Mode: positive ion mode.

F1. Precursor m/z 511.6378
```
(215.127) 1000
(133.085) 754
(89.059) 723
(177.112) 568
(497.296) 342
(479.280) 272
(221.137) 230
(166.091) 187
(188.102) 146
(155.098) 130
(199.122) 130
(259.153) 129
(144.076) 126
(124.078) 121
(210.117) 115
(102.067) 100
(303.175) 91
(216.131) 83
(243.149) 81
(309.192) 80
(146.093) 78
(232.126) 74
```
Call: Fragments with one fitting formula: 144.076 C5H10N3O2+, 89.059 C4H9O2+. Possible markers: 89.059 (polyethylene glycol unit). tR 231 s.

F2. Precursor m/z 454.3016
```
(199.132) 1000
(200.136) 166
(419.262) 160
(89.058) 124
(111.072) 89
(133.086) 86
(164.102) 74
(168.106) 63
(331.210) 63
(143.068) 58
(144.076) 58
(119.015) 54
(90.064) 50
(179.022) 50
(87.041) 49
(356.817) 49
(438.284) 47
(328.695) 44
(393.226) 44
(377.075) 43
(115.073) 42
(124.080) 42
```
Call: Mass differences fit H2O + NH3 to 419.262. Fragments with one fitting formula: 133.086 C6H13O3+. tR 242 s.

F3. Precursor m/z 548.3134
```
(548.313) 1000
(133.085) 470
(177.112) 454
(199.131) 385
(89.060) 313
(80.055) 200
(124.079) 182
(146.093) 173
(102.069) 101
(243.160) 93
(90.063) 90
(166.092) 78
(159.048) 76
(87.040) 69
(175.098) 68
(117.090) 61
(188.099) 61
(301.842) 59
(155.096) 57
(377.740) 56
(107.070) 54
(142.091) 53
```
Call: Fragments with one fitting formula: 107.070 C4H11O3+, 89.060 C4H9O2+. Possible markers: 89.060 (polyethylene glycol unit). tR 248 s.

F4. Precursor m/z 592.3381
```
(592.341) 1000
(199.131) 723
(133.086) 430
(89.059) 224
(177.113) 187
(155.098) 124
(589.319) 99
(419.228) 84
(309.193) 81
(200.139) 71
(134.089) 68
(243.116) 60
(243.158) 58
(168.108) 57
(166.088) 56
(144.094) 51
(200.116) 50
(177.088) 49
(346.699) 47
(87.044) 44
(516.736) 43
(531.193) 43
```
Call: Fragments with one fitting formula: 89.059 C4H9O2+, 87.044 C4H7O2+. Possible markers: 89.059 (polyethylene glycol unit). tR 252 s.

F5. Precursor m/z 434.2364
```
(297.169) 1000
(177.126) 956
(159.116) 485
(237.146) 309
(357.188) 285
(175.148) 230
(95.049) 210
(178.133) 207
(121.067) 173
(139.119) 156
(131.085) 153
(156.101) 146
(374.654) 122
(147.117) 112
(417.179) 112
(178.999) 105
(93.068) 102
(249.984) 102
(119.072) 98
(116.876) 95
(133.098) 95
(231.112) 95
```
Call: Composition C20H36NO9+; not identified further. A better scan would help confirm this. tR 276 s.

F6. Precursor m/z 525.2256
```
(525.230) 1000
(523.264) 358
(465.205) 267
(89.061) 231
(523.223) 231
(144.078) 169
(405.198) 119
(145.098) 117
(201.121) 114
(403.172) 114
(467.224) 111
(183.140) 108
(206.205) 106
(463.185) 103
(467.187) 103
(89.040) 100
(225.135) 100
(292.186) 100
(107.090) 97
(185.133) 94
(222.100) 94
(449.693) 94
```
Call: Mass differences fit C2H4O2 to 465.205, C12H20O10 to 201.121. Fragments with one fitting formula: 89.061 C4H9O2+. Possible markers: 89.061 (polyethylene glycol unit). tR 278 s.

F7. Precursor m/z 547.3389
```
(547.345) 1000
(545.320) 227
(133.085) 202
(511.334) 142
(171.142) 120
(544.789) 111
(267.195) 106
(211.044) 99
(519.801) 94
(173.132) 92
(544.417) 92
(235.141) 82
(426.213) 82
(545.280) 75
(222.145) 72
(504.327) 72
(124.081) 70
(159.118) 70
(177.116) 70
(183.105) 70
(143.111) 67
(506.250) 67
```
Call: Fragments with one fitting formula: 173.132 C13H17+. tR 284 s.

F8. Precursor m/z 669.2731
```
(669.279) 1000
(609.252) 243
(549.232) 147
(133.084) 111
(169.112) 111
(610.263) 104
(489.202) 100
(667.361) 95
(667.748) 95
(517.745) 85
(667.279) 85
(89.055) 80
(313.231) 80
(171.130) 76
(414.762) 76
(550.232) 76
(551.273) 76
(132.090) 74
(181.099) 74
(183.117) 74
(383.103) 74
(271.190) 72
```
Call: Mass differences fit C2H4O2 to 609.252. tR 286 s.

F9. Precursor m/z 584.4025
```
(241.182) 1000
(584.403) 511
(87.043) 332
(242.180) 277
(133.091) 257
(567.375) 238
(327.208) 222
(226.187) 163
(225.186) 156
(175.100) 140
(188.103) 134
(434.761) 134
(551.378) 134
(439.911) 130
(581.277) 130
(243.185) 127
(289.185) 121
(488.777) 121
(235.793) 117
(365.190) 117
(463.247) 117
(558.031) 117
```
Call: Mass differences fit NH3 to 567.375. tR 287 s.

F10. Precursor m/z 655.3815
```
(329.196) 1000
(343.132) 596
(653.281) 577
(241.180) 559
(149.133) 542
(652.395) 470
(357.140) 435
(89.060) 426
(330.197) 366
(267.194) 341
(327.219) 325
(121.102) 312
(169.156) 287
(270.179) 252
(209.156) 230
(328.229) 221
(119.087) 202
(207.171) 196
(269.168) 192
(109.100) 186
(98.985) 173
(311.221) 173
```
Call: Fragments with one fitting formula: 121.102 C9H13+, 89.060 C4H9O2+. Possible markers: 89.060 (polyethylene glycol unit). tR 312 s.

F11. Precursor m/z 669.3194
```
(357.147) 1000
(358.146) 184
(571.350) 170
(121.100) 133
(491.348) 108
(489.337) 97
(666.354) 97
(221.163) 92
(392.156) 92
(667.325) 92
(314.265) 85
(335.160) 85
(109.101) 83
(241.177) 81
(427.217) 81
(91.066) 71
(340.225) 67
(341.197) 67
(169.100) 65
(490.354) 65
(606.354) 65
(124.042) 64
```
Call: Fragments with one fitting formula: 169.100 C13H13+, 121.100 C9H13+, 109.101 C8H13+. tR 316 s.

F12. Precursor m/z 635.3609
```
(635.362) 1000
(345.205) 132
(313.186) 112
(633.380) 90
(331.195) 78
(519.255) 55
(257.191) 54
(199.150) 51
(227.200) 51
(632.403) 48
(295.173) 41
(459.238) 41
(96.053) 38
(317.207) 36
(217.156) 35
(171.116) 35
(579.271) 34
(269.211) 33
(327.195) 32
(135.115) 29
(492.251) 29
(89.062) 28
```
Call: Fragments with one fitting formula: 171.116 C13H15+. tR 326 s.

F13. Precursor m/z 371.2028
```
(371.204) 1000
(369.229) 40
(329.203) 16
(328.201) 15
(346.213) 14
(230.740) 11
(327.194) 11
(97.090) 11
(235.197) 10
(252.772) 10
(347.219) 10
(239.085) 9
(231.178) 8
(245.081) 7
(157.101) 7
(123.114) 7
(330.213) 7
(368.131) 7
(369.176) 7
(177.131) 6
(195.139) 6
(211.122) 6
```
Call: Fragments with one fitting formula: 157.101 C12H13+. tR 330 s.

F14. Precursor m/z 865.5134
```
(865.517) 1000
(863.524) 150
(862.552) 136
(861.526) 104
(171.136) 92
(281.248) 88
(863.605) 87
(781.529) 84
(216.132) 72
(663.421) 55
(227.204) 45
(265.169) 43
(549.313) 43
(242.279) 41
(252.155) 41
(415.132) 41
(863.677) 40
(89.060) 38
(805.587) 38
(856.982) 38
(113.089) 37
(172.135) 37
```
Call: Fragments with one fitting formula: 89.060 C4H9O2+. Possible markers: 89.060 (polyethylene glycol unit). tR 350 s.

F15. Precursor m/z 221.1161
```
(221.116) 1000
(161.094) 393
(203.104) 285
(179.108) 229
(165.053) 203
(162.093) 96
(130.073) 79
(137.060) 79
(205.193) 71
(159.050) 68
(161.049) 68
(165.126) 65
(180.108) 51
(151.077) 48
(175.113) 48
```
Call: Composition C13H17O3+; not identified further. A better scan would help confirm this. tR 357 s.

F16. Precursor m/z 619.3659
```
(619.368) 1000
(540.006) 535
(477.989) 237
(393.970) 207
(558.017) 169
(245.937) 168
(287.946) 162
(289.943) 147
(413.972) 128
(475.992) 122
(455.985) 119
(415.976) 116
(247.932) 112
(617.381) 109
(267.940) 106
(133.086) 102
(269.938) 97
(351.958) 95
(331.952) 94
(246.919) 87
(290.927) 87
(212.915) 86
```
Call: Fragments with one fitting formula: 133.086 C6H13O3+. Possible markers: 133.086 (polyethylene glycol unit). tR 365 s.

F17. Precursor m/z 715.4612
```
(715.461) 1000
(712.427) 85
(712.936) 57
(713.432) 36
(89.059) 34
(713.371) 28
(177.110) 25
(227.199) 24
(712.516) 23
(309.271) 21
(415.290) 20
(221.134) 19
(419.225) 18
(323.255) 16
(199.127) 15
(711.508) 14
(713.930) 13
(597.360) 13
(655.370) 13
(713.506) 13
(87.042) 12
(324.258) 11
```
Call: Fragments with one fitting formula: 89.059 C4H9O2+. Possible markers: 89.059 (polyethylene glycol unit). tR 384 s.

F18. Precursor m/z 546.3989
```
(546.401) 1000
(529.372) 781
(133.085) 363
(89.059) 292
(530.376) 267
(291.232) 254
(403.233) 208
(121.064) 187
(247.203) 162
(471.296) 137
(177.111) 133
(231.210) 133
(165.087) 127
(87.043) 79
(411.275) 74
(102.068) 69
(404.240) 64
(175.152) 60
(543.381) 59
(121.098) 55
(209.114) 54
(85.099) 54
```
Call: [M+NH4]+ of C29H52O8; a weak lead is CCCCCCCCCc1ccc(OCCOCCOCCOCCOCCOCCOCCO)cc1 or something close to it. (p = 0.52). tR 385 s.
Candidates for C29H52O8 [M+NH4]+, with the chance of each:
- CCCCCCC(C)(C)c1ccc(OCCOCCOCCOCCOCCOCCOCCO)cc1, p=0.21
- CCCCCCCCCc1ccc(OCCOCCOCCOCCOCCOCCOCCO)cc1, p=0.12
- none of these, p=0.67
Peak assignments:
- 87.043 C4H7O2+
- 121.064 C8H9O+
- 231.210 C17H27+
- 291.232 C19H31O2+
- 403.233 C20H35O8+
- 529.372 C29H53O8+
- 546.401 precursor

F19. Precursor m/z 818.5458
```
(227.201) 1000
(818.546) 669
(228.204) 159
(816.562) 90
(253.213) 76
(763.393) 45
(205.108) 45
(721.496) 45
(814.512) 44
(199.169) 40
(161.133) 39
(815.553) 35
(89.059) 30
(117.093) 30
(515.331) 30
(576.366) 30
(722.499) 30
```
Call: C39H80NO16+; most likely C39H76O16 as [M+NH4]+. No structure assigned. A better scan would help confirm this. (p = 0.88). tR 396 s.
Candidates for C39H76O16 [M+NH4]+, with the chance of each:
- CCCCCCCCCCCC(=O)OCCOCCOCCOCCOCCOCCOCCOCCOCCOCCOCCOCCOCC(=O)OC, p=0.30
- CCCCCCCCCCCC(=O)OCCOCCOCCOCCOCCOCCOCCOCCOCCOCCOCCOCCOCCC(=O)O, p=0.18
- none of these, p=0.52
Peak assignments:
- 205.108 C9H17O5+
- 227.201 C14H27O2+
- 818.546 precursor

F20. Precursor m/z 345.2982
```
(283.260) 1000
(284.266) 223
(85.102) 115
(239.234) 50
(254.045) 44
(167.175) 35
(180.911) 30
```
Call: Composition C20H41O4+; not identified further. A better scan would help confirm this. Much of the strong signal is not assigned to this ion. tR 461 s.

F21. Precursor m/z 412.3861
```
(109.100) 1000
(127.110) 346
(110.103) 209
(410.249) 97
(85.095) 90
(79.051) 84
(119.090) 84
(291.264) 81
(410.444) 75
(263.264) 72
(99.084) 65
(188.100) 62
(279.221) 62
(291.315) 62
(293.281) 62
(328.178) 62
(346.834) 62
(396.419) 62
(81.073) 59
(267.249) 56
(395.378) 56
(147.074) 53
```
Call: Tentative composition C26H51O3+. The selected precursor is its M+1 isotope peak. (p = 0.83). tR 505 s.

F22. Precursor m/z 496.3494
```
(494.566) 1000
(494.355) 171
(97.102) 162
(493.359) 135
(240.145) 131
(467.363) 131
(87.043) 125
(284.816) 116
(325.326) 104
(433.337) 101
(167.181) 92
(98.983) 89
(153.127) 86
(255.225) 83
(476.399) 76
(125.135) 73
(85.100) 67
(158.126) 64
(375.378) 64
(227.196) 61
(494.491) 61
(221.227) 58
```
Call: Fragments with one fitting formula: 97.102 C7H13+, 87.043 C4H7O2+, 85.100 C6H13+. tR 510 s.

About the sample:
Organism: Homo sapiens
Instrument: maXis impact HD
This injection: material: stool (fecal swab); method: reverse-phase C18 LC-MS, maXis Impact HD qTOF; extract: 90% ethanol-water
Data set: American Gut Phase 1 - Metabolomics
Tags: human, stool, fecal, metabolome
